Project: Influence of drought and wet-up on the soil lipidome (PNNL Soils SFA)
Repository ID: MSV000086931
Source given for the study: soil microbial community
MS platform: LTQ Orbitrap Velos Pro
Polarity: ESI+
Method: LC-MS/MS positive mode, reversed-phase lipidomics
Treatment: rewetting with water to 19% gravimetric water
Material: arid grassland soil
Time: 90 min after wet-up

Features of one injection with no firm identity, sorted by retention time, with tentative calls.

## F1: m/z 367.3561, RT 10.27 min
strong (>30%): 95.0851 [C7H11+] 97.1008 [C7H13+] 109.1008 [C8H13+] 111.1165 [C8H15+] 121.1008 [C9H13+] 123.1165 [C9H15+] 135.1166 [C10H15+] 137.1324 [C10H17+] 149.1325 [C11H17+] 163.1479 [C12H19+] 331.3357 [C24H43+ (loss of 2 H2O)]
medium (5-30%): 93.0695 [C7H9+] 107.0851 [C8H11+] 111.0802 [C7H11O+] 119.0859 [C9H11+] 125.0960 [C8H13O+] 125.1323 [C9H17+] 133.1009 [C10H13+] 139.1111 [C9H15O+] 145.1016 151.1479 [C11H19+] 153.1269 [C10H17O+] 167.1426 [C11H19O+] 177.1636 [C13H21+] 187.1485 191.1785 [C14H23+] 199.1485 205.1955 247.0957 311.1268 311.1641 349.0735 349.1781 349.2221 349.2456 349.3399
A weak lead: FA 24:1, C24H46O2, [M+H]+.

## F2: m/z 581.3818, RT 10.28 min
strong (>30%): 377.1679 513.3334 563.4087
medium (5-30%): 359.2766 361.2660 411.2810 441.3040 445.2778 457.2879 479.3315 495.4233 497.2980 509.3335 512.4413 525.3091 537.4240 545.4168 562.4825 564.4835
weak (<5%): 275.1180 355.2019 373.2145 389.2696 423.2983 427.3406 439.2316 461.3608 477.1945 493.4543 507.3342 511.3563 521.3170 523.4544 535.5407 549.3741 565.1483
Ion formula probably C36H53O6+. This scan alone may not settle the call. Much of the strong signal is not assigned to this ion.

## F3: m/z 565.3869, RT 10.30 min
strong (>30%): 291.1584 [C17H23O4+] 307.1535 [C17H23O5+] 357.2052 [C22H29O4+] 373.2003 [C22H29O5+]
medium (5-30%): 135.1167 [C10H15+] 217.0856 [C13H13O3+] 219.1013 [C13H15O3+] 223.0961 [C12H15O4+] 235.0962 [C13H15O4+] 273.1478 [C17H21O3+] 283.1322 [C18H19O3+] 289.1428 [C17H21O4+] 301.1430 [C18H21O4+] 315.1586 [C19H23O4+] 339.1945 [C22H27O3+] 343.1898 [C21H27O4+] 355.1899 [C22H27O4+] 361.1990 [C21H29O5+] 395.2572 [C26H35O3+] 405.2419 [C27H33O3+] 411.2522 [C26H35O4+] 423.2530 [C27H35O4+] 427.2465 [C26H35O5+] 429.2626 [C26H37O5+] 441.2628 [C27H37O5+] 479.3150 [C31H43O4+ (loss of C5H10O)] 497.3260 [C31H45O5+ (loss of C5H8)] 565.3914 [C36H53O5+ precursor]
weak (<5%): 107.0852 247.0955 [C14H15O4+] 271.1322 277.1439 285.1484 327.1942 409.2375 425.2674 [C27H37O4+]
Ion formula probably C36H53O5+. Class: Prenol lipids.

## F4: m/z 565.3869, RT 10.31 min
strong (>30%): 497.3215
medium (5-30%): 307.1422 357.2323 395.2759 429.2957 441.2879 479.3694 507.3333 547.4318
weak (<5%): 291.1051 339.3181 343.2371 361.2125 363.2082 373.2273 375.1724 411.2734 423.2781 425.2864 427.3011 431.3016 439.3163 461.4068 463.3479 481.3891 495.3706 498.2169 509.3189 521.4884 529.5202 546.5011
Ion formula probably C36H53O5+. This scan alone may not settle the call.

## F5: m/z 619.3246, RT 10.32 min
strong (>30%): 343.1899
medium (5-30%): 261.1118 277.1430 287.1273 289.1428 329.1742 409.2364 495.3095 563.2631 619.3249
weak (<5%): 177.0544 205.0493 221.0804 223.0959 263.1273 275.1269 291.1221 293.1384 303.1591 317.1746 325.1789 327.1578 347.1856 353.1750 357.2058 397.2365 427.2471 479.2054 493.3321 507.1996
Ranked ion formulas (unconfirmed): C37H47O8+, score 0.61. If right, neutral C37H46O8, [M+H]+. Under C37H47O8+: assigned ions: 563.2631 C33H39O8+, 495.3095 C31H43O5+, 409.2364 C26H33O4+, 343.1899 C21H27O4+, 329.1742 C20H25O4+, 325.1789 C21H25O3+, 289.1428 C17H21O4+, 287.1273 C17H19O4+, 277.1430 C16H21O4+, 261.1118 C15H17O4+.

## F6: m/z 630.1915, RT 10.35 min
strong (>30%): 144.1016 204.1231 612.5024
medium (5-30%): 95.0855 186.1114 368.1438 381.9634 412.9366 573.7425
Small ions: 144.1016 C7H14NO2+, 95.0855 C7H11+.

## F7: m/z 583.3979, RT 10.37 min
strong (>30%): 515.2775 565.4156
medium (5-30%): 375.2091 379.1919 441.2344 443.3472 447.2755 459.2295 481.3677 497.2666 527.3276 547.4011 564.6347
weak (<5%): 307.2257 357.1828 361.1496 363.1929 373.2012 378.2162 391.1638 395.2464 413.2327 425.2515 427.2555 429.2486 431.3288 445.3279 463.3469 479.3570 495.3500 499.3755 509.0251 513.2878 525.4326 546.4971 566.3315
Ion formula C36H55O6+; adduct and structure open. This scan alone may not settle the call. Much of the strong signal is not assigned to this ion.

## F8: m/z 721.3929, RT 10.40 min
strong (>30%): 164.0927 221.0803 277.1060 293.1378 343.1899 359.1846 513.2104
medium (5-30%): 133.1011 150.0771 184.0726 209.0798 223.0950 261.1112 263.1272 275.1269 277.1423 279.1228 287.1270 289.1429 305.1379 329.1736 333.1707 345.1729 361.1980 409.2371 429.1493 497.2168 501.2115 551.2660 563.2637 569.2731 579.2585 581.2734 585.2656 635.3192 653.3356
Small ions: 133.1011 C10H13+.

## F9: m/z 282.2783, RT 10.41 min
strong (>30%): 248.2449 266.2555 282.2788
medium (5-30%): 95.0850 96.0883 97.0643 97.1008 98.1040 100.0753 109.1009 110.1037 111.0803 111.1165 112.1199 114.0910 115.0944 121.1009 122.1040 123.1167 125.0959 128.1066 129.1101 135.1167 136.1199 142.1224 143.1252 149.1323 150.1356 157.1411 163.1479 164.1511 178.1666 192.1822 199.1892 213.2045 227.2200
Ion formula C18H36NO+; adduct and structure open.

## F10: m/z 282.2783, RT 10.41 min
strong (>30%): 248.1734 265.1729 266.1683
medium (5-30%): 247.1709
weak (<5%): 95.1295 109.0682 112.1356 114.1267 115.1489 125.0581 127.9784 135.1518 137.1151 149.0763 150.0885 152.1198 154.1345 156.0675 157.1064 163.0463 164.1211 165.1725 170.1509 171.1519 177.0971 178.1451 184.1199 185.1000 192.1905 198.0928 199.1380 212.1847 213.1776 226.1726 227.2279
Ion formula probably C18H36NO+. This scan alone may not settle the call. Much of the strong signal is not assigned to this ion.

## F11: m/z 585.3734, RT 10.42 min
strong (>30%): 219.1010 [C13H15O3+] 277.1061 [C15H17O5+] 277.1422 [C16H21O4+] 279.1219 [C15H19O5+] 293.1377 [C16H21O5+] 299.1269 [C18H19O4+] 315.1587 [C19H23O4+] 317.1375 [C18H21O5+]
medium (5-30%): 95.0848 [C7H11+] 109.1011 [C8H13+] 133.1006 [C10H13+] 135.1166 [C10H15+] 195.0651 [C10H11O4+] 203.0688 [C12H11O3+] 209.0797 [C11H13O4+] 221.0807 [C12H13O4+] 229.0847 [C14H13O3+] 239.0912 [C12H15O5+] 241.0856 [C15H13O3+] 259.0963 [C15H15O4+] 275.1270 [C16H19O4+] 275.1637 [C17H23O3+] 281.1158 [C18H17O3+] 289.1423 [C17H21O4+] 297.1475 [C19H21O3+] 329.1756 333.1686 [C19H25O5+] 355.1899 [C22H27O4+] 357.1703 [C21H25O5+] 359.1843 [C21H27O5+] 373.1997 [C22H29O5+] 375.1789 [C21H27O6+] 393.1903 [C21H29O7+] 417.1526 501.2101 585.3800 [C35H53O7+ precursor]
Ion formula probably C35H53O7+.

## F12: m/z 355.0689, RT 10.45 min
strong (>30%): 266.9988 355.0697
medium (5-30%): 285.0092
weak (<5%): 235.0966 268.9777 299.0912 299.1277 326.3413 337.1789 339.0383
Reads as siloxane background ion.

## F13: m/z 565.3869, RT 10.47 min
strong (>30%): 247.0959 [C14H15O4+] 307.1534 [C17H23O5+] 357.2051 [C22H29O4+] 373.2002 [C22H29O5+]
medium (5-30%): 135.1166 [C10H15+] 217.0857 [C13H13O3+] 219.1011 [C13H15O3+] 223.0961 [C12H15O4+] 235.0961 [C13H15O4+] 273.1483 [C17H21O3+] 283.1319 [C18H19O3+] 289.1429 [C17H21O4+] 291.1585 [C17H23O4+] 301.1429 [C18H21O4+] 303.1586 [C18H23O4+] 339.1945 [C22H27O3+] 343.1898 [C21H27O4+] 355.1898 [C22H27O4+] 361.1996 [C21H29O5+] 395.2578 [C26H35O3+] 411.2522 [C26H35O4+] 423.2521 [C27H35O4+] 429.2626 [C26H37O5+] 441.2629 [C27H37O5+] 479.3149 [C31H43O4+ (loss of C5H10O)] 497.3266 [C31H45O5+ (loss of C5H8)]
weak (<5%): 107.0852 231.1015 271.1319 [C17H19O3+] 285.1481 315.1588 [C19H23O4+] 327.1947 [C21H27O3+] 345.2050 [C21H29O4+] 425.2672 427.2470 [C26H35O5+] 565.3877 [C36H53O5+ precursor]
Ion C36H53O5+, likely [M+H]+ of C36H52O5; structure open.

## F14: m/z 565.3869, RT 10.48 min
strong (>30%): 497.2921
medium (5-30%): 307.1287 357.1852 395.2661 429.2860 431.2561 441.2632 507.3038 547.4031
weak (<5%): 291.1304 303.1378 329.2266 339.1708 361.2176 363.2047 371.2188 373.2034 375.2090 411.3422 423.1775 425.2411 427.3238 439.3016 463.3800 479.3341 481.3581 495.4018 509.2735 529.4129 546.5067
Ion formula C36H53O5+; adduct and structure open. This scan alone may not settle the call. Much of the strong signal is not assigned to this ion.

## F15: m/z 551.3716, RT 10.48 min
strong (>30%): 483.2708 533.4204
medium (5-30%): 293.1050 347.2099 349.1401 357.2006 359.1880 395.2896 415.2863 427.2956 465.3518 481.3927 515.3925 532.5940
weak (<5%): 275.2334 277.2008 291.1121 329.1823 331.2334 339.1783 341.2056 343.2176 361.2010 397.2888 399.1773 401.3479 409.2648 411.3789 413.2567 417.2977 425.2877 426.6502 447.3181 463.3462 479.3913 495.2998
Ion formula probably C35H51O5+. This scan alone may not settle the call. Much of the strong signal is not assigned to this ion.

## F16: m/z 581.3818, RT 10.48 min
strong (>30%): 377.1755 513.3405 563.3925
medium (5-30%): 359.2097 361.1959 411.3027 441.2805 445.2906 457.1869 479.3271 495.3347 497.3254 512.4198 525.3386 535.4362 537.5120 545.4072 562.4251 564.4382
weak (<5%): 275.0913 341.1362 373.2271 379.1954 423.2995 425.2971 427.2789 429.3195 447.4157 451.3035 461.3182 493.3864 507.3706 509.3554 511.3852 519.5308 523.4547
Ion formula probably C36H53O6+. This scan alone may not settle the call. Much of the strong signal is not assigned to this ion.
